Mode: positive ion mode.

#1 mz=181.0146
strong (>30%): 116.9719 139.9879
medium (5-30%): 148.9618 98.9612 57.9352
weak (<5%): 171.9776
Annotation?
Likely inorganic or metal-containing ion. RT = 10.0 min

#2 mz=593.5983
strong (>30%): 310.3092 [C20H40NO+] 309.3265 [C20H41N2+]
medium (5-30%): 327.3362 [C20H43N2O+] 308.7086 275.9316 540.8712 449.1195
What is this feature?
Likely CCCCCCCCCCCCCCCCCC(=O)NCCNC(=O)CCCCCCCCCCCCCCCCC or a close isomer (C38H76N2O2, [M+H]+). RT = 10.0 min.
Chance of each structure for C38H76N2O2 [M+H]+: 0.74 CCCCCCCCCCCCCCCCCC(=O)NCCNC(=O)CCCCCCCCCCCCCCCCC | 0.26 other

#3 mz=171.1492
strong (>30%): 171.1493 [C9H19N2O+ precursor] 89.0710 [C3H9N2O+ (C6H10 lost)] 72.0447 [C3H6NO+ (C6H13N lost)]
medium (5-30%): 72.9373 116.9724 83.0856 [C6H11+ (C3H8N2O lost)] 90.9477 147.9690 129.9584
weak (<5%): 88.9321
Which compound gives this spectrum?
Tentatively 3-Cyclohexyl-1,1-dimethylurea, CN(C)C(=O)NC1CCCCC1 (C9H18N2O, [M+H]+). RT = 10.1 min.
Chance of each structure for C9H18N2O [M+H]+: 0.59 3-Cyclohexyl-1,1-dimethylurea, CN(C)C(=O)NC1CCCCC1 | 0.41 other

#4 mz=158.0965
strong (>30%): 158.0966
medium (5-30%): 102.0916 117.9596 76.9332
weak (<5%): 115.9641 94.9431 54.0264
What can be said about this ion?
Likely inorganic or metal-containing ion. A better scan would help confirm this. RT = 10.1 min

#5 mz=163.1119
strong (>30%): 163.1116 [C11H15O+ precursor] 147.0804 [C10H11O+ (CH4 lost)]
medium (5-30%): 105.0337 [C7H5O+ (C4H10 lost)]
weak (<5%): 148.0833 110.1019
Identity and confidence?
Likely formula C11H14O ([M+H]+, ion C11H15O+). RT = 10.1 min.
Chance of each structure for C11H14O [M+H]+: 0.06 1-methoxy-2-methyl-3-(prop-1-en-2-yl)benzene, C=C(C)c1cccc(OC)c1C | 0.04 8,9-Dehydrothymol methyl ether, C=C(C)c1ccc(C)cc1OC | 0.03 Cc1cc(O)cc2c1CC(C)C2 (in silico) | 0.87 other

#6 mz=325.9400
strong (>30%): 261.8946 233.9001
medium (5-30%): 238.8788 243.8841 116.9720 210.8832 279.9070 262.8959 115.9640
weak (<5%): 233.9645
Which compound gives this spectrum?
Likely inorganic or metal-containing ion. RT = 10.1 min

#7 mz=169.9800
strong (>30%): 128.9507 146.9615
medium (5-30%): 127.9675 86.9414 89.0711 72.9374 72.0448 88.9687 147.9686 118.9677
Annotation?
Likely inorganic or metal-containing ion. RT = 10.1 min

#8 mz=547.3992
strong (>30%): 193.0133 [C9H5O5+] 305.1372 [C17H21O5+] 71.0859 [C5H11+]
medium (5-30%): 57.0704 [C4H9+] 113.1324 [C8H17+] 541.2053
Which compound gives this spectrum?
Likely formula C33H54O6 ([M+H]+, ion C33H55O6+). Likely class: Benzene and substituted derivatives. RT = 10.1 min.
Chance of each structure for C33H54O6 [M+H]+: 0.30 Tris(2-ethylhexyl)trimellitate, CCCCC(CC)COC(=O)c1ccc(C(=O)OCC(CC)CCCC)c(C(=O)OCC(CC)CCCC)c1 | 0.12 tris(6-methylheptyl) benzene-1,2,4-tricarboxylate, CC(C)CCCCCOC(=O)c1ccc(C(=O)OCCCCCC(C)C)c(C(=O)OCCCCCC(C)C)c1 | 0.11 trioctyl benzene-1,2,4-tricarboxylate, CCCCCCCCOC(=O)c1ccc(C(=O)OCCCCCCCC)c(C(=O)OCCCCCCCC)c1 | 0.04 tris(2-ethylhexyl) benzene-1,2,3-tricarboxylate, CCCCC(CC)COC(=O)c1cccc(C(=O)OCC(CC)CCCC)c1C(=O)OCC(CC)CCCC | 0.04 tris(6-methylheptyl) benzene-1,2,3-tricarboxylate, CC(C)CCCCCOC(=O)c1cccc(C(=O)OCCCCCC(C)C)c1C(=O)OCCCCCC(C)C | 0.39 other

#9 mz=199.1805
strong (>30%): 74.0968 [C4H12N+] 115.9641 158.1539 [C9H20NO+ (C2H3N lost)] 117.9595 100.0760 [C5H10NO+ (C6H13N lost)]
medium (5-30%): 133.9750 199.1815 [C11H23N2O+ precursor] 135.9705 83.0858 [C6H11+] 142.1749
Which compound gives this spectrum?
Best ion formula, uncertain: C11H23N2O+. RT = 10.2 min

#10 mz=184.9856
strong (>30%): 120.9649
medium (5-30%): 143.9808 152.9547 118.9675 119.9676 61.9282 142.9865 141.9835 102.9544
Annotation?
Likely inorganic or metal-containing ion. RT = 10.2 min

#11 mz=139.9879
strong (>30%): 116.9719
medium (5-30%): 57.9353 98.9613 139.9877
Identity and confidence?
Likely inorganic or metal-containing ion. RT = 10.2 min

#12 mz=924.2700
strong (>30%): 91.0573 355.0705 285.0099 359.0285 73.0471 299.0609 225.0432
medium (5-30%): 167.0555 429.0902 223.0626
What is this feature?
Likely siloxane background ion. RT = 10.2 min

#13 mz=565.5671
strong (>30%): 282.2786 [C18H36NO+] 310.3095 [C20H40NO+] 309.3259 [C20H41N2+]
medium (5-30%): 281.2946 [C18H37N2+] 299.3051 [C18H39N2O+] 327.3369 [C20H43N2O+] 311.3138 283.2819 565.5691 [C36H73N2O2+ precursor]
Annotation?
Likely N-[2-(hexadecanoylamino)ethyl]octadecanamide, CCCCCCCCCCCCCCCCCC(=O)NCCNC(=O)CCCCCCCCCCCCCCC or a close isomer (C36H72N2O2, [M+H]+). Likely class: Fatty Acyls. RT = 10.3 min.
Chance of each structure for C36H72N2O2 [M+H]+: 0.73 N-[2-(hexadecanoylamino)ethyl]octadecanamide, CCCCCCCCCCCCCCCCCC(=O)NCCNC(=O)CCCCCCCCCCCCCCC | 0.27 other

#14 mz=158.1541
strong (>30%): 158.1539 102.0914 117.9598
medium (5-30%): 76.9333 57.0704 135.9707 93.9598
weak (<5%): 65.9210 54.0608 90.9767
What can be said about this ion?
Likely formula C9H19NO ([M+H]+, ion C9H20NO+). RT = 10.3 min

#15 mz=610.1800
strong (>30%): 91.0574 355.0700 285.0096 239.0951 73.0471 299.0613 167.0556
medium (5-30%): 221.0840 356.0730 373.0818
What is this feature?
Likely siloxane background ion. RT = 10.4 min

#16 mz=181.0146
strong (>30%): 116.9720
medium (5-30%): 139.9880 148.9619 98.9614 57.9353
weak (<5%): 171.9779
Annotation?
Likely inorganic or metal-containing ion. RT = 10.5 min

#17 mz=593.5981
strong (>30%): 310.3096 [C20H40NO+]
medium (5-30%): 309.3253 [C20H41N2+] 327.3369 [C20H43N2O+] 311.3130
weak (<5%): 478.8678 225.2841
Which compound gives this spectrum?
Likely CCCCCCCCCCCCCCCCCC(=O)NCCNC(=O)CCCCCCCCCCCCCCCCC or a close isomer (C38H76N2O2, [M+H]+). Likely class: Fatty Acyls. RT = 10.5 min.
Chance of each structure for C38H76N2O2 [M+H]+: 0.75 CCCCCCCCCCCCCCCCCC(=O)NCCNC(=O)CCCCCCCCCCCCCCCCC | 0.25 other

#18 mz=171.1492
strong (>30%): 171.1494 [C9H19N2O+ precursor] 89.0711 [C3H9N2O+ (C6H10 lost)] 72.0447 [C3H6NO+ (C6H13N lost)]
medium (5-30%): 72.9375 83.0858 [C6H11+ (C3H8N2O lost)] 116.9721 147.9693 55.0548 [C4H7+] 90.9478 129.9590
Best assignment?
Tentatively 3-Cyclohexyl-1,1-dimethylurea, CN(C)C(=O)NC1CCCCC1 (C9H18N2O, [M+H]+). RT = 10.6 min.
Chance of each structure for C9H18N2O [M+H]+: 0.58 3-Cyclohexyl-1,1-dimethylurea, CN(C)C(=O)NC1CCCCC1 | 0.42 other

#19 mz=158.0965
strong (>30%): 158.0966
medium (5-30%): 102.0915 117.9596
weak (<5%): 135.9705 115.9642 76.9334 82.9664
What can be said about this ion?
Likely inorganic or metal-containing ion. A better scan would help confirm this. RT = 10.6 min

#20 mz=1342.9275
strong (>30%): 495.2668 439.2047 551.3259
medium (5-30%): 607.3924 383.1416 663.4543 496.2711 440.2051 57.0704 [C4H9+ (piece *C(C)(C)C)] 466.8066
Identity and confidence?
Likely Tris(2,4-di-tert-butylphenyl)phosphate, CC(C)(C)c1ccc(OP(=O)(Oc2ccc(C(C)(C)C)cc2C(C)(C)C)Oc2ccc(C(C)(C)C)cc2C(C)(C)C)c(C(C)(C)C)c1 (C42H63O4P, [2M+NH4]+). Likely class: Organic phosphoric acids and derivatives. This ion alone may not settle the call. RT = 10.6 min

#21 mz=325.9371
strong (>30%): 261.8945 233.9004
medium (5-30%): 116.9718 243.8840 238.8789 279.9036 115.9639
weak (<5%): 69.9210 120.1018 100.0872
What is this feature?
Likely inorganic or metal-containing ion. RT = 10.6 min

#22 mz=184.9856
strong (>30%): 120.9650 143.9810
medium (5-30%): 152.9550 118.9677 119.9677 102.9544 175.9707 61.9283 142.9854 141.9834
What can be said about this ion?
Likely inorganic or metal-containing ion. RT = 10.7 min

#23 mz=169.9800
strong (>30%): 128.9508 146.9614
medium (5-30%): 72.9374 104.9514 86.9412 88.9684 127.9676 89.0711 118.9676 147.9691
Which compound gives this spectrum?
Likely inorganic or metal-containing ion. RT = 10.7 min

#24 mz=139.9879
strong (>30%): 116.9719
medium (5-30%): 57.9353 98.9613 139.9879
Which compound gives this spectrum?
Likely inorganic or metal-containing ion. RT = 10.7 min

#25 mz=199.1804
strong (>30%): 74.0967 [C4H12N+] 115.9641 100.0760 [C5H10NO+ (C6H13N lost)] 158.1545 [C9H20NO+ (C2H3N lost)]
medium (5-30%): 117.9599 199.1809 [C11H23N2O+ precursor] 133.9750 135.9701 148.9785 76.9335
Identity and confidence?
Best ion formula, uncertain: C11H23N2O+. Likely class: Organic carbonic acids and derivatives. RT = 10.7 min

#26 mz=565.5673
strong (>30%): 282.2786 [C18H36NO+] 310.3097 [C20H40NO+]
medium (5-30%): 281.2950 [C18H37N2+] 309.3254 [C20H41N2+] 299.3052 [C18H39N2O+] 327.3365 [C20H43N2O+] 311.3124 283.2816
weak (<5%): 565.5679 [C36H73N2O2+ precursor]
Annotation?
Likely N-[2-(hexadecanoylamino)ethyl]octadecanamide, CCCCCCCCCCCCCCCCCC(=O)NCCNC(=O)CCCCCCCCCCCCCCC or a close isomer (C36H72N2O2, [M+H]+). Likely class: Fatty Acyls. RT = 10.8 min.
Chance of each structure for C36H72N2O2 [M+H]+: 0.73 N-[2-(hexadecanoylamino)ethyl]octadecanamide, CCCCCCCCCCCCCCCCCC(=O)NCCNC(=O)CCCCCCCCCCCCCCC | 0.27 other

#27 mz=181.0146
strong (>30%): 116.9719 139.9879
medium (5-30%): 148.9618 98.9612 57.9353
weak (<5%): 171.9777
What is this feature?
Likely inorganic or metal-containing ion. RT = 11.0 min

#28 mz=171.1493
strong (>30%): 171.1496 [C9H19N2O+ precursor] 89.0710 [C3H9N2O+ (C6H10 lost)] 72.0447 [C3H6NO+ (C6H13N lost)]
medium (5-30%): 72.9375 83.0859 [C6H11+ (C3H8N2O lost)] 147.9701 116.9723 90.9478 106.9426 88.9326
Identity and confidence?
Tentatively 3-Cyclohexyl-1,1-dimethylurea, CN(C)C(=O)NC1CCCCC1 (C9H18N2O, [M+H]+). RT = 11.1 min.
Chance of each structure for C9H18N2O [M+H]+: 0.58 3-Cyclohexyl-1,1-dimethylurea, CN(C)C(=O)NC1CCCCC1 | 0.42 other

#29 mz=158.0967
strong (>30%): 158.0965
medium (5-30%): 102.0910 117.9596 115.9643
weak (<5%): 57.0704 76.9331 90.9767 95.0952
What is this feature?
Likely inorganic or metal-containing ion. A better scan would help confirm this. RT = 11.1 min

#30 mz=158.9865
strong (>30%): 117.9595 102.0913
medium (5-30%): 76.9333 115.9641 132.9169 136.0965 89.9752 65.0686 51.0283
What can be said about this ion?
Likely inorganic or metal-containing ion. RT = 11.2 min

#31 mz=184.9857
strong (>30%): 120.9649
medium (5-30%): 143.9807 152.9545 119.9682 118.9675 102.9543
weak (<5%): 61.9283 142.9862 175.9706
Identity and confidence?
Likely inorganic or metal-containing ion. RT = 11.2 min

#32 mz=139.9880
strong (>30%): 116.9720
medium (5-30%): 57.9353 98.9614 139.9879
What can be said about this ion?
Likely inorganic or metal-containing ion. RT = 11.2 min

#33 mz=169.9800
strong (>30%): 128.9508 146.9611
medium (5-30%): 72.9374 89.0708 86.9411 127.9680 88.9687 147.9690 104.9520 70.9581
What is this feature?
Likely inorganic or metal-containing ion. RT = 11.2 min

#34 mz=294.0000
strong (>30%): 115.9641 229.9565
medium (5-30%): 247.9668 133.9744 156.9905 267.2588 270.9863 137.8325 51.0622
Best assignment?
Likely inorganic or metal-containing ion. RT = 11.4 min

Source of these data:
Source given for the study: C57BL/6N
MS platform: Q Exactive
Latitude and longitude as deposited: 42.06 N, 87.67 W
Time: post stress
Extract: methanol-water (1:1)
Method: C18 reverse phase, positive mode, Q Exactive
Study: ONR Primary - Stool
Accession: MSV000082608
